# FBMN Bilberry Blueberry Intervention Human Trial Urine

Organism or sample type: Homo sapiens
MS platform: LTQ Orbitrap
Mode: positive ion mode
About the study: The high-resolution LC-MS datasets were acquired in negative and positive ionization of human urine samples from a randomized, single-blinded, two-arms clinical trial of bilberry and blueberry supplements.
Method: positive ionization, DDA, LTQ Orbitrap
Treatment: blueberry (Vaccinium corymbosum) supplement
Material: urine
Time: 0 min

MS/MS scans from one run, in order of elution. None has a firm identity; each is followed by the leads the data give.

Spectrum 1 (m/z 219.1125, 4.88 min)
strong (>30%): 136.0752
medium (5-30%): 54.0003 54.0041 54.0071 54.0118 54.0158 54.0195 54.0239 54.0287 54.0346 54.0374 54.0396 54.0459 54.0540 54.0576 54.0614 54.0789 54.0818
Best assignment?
Best ion formula, uncertain: C12H15N2O2+. Much of the strong signal is not assigned to this ion.

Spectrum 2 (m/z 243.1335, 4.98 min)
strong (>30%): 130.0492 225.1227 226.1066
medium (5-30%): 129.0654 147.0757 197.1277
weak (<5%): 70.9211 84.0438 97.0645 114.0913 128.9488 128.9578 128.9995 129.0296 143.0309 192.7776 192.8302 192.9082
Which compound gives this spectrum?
C11H19N2O4+; most likely C11H18N2O4 as [M+H]+. No structure assigned.
Annotated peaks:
- 226.1066: C11H16NO4+ (NH3 lost)
- 225.1227: C11H17N2O3+ (H2O lost)
- 197.1277: C10H17N2O2+ (CH2O2 lost)
- 147.0757: C5H11N2O3+ (C6H8O lost)
- 130.0492: C5H8NO3+
- 129.0654: C5H9N2O2+

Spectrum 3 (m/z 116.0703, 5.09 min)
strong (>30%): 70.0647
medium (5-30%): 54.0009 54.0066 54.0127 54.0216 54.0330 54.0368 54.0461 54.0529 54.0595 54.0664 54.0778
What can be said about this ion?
C5H10NO2+; most likely C5H9NO2 as [M+H]+. No structure assigned. Likely class: Carboxylic acids and derivatives.
Annotated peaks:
- 70.0647: C4H8N+ (CH2O2 lost)
- 54.0330: C3H4N+ (C2H6O2 lost)
Chance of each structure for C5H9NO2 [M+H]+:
- Proline, O=C(O)C1CCCN1 (0.20)
- other (0.80)

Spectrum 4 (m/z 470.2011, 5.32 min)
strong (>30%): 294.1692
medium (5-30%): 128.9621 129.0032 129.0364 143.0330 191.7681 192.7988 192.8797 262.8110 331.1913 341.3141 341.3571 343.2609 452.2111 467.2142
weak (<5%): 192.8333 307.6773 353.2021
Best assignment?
Best ion formula, uncertain: C22H32NO10+.
Annotated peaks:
- 294.1692: C16H24NO4+
- 143.0330: C6H7O4+
- 129.0032: CH5O7+

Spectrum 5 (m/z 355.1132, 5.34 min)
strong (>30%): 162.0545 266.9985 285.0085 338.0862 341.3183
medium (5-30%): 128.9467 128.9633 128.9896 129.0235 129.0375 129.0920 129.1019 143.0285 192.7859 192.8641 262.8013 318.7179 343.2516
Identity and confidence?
Best ion formula, uncertain: C15H19N2O8+. This scan alone may not settle the call. Much of the strong signal is not assigned to this ion.

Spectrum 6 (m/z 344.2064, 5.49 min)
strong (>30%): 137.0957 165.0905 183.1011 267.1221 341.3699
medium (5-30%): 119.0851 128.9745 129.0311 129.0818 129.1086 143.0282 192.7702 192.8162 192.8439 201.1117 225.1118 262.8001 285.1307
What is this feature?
C17H30NO6+; most likely C17H26O6 as [M+NH4]+. No structure assigned.
Annotated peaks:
- 267.1221: C14H19O5+ (C3H11NO lost)
- 225.1118: C12H17O4+
- 201.1117: C10H17O4+
- 183.1011: C10H15O3+
- 165.0905: C10H13O2+
- 137.0957: C9H13O+
- 119.0851: C9H11+
Chance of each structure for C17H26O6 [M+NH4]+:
- CC(=O)OC1C=C(CO)C(=O)C(OC(=O)CC(C)C)C1C(C)C (0.18)
- other (0.82)

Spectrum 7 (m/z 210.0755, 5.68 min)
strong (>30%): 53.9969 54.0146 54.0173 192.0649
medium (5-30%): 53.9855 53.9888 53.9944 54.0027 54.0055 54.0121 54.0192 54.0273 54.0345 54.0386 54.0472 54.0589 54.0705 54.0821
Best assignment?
C10H12NO4+; most likely C10H11NO4 as [M+H]+. No structure assigned. Much of the strong signal is not assigned to this ion.

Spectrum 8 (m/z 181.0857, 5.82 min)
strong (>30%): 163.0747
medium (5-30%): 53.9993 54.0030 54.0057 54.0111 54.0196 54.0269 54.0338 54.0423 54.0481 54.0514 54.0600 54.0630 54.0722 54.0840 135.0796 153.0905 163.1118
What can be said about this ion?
C10H13O3+; most likely C10H12O3 as [M+H]+. No structure assigned.
Annotated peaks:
- 163.0747: C10H11O2+ (H2O lost)
- 153.0905: C9H13O2+ (CO lost)
- 135.0796: C9H11O+ (CH2O2 lost)

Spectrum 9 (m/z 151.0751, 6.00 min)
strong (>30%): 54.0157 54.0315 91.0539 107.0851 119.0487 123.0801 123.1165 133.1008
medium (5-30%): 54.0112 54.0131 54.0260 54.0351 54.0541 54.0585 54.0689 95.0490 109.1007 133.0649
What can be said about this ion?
Composition C9H11O2+; not identified further. Much of the strong signal is not assigned to this ion.

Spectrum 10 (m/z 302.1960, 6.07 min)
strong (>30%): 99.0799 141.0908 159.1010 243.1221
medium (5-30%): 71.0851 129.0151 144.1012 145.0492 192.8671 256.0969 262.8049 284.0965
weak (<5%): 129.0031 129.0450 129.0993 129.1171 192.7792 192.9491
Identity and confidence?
A weak lead: CAR 8:1;O, C15H27NO5, [M+H]+.
Annotated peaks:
- 243.1221: C12H19O5+ (C3H9N lost)
- 159.1010: C8H15O3+
- 145.0492: C6H9O4+
- 144.1012: C7H14NO2+
- 141.0908: C8H13O2+
- 99.0799: C6H11O+
- 71.0851: C5H11+

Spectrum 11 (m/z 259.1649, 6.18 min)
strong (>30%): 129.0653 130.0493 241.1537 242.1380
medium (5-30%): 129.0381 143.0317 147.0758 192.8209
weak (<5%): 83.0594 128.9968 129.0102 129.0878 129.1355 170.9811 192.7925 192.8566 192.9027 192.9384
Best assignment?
[M+H]+ of C12H22N2O4; probably Gln-C7:0, CCCCCCC(=O)NC(CCC(N)=O)C(=O)O or a near isomer. Likely class: Carboxylic acids and derivatives.
Annotated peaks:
- 242.1380: C12H20NO4+ (NH3 lost)
- 241.1537: C12H21N2O3+ (H2O lost)
- 147.0758: C5H11N2O3+
- 130.0493: C5H8NO3+
- 129.0653: C5H9N2O2+
Chance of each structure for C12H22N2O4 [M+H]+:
- Gln-C7:0, CCCCCCC(=O)NC(CCC(N)=O)C(=O)O (0.49)
- other (0.51)

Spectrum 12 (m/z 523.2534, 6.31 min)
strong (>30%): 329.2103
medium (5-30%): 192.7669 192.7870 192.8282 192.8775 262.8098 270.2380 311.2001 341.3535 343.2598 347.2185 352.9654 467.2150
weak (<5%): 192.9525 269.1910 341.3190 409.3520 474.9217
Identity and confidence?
Best ion formula, uncertain: C27H39O10+.
Annotated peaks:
- 329.2103: C21H29O3+
- 311.2001: C21H27O2+

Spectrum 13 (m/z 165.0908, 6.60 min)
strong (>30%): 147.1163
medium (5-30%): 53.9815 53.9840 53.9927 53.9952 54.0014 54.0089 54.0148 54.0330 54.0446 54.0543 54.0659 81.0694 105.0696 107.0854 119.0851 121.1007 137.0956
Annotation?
C10H13O2+; most likely C10H12O2 as [M+H]+. No structure assigned. Much of the strong signal is not assigned to this ion.

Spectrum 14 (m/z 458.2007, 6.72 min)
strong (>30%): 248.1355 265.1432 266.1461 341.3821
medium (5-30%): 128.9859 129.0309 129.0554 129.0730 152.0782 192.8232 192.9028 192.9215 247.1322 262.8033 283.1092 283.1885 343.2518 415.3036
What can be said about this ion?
Best ion formula, uncertain: C21H32NO10+. This scan alone may not settle the call.

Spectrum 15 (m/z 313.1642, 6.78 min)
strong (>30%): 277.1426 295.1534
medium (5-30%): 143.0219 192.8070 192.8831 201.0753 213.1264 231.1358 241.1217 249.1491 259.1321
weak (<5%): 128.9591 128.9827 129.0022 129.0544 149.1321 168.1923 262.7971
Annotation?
C16H25O6+; most likely C16H24O6 as [M+H]+. No structure assigned.
Annotated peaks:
- 295.1534: C16H23O5+ (H2O lost)
- 277.1426: C16H21O4+ (2 H2O lost)
- 259.1321: C16H19O3+ (3 H2O lost)
- 241.1217: C16H17O2+ (H8O4 lost)
- 213.1264: C15H17O+
- 201.0753: C9H13O5+
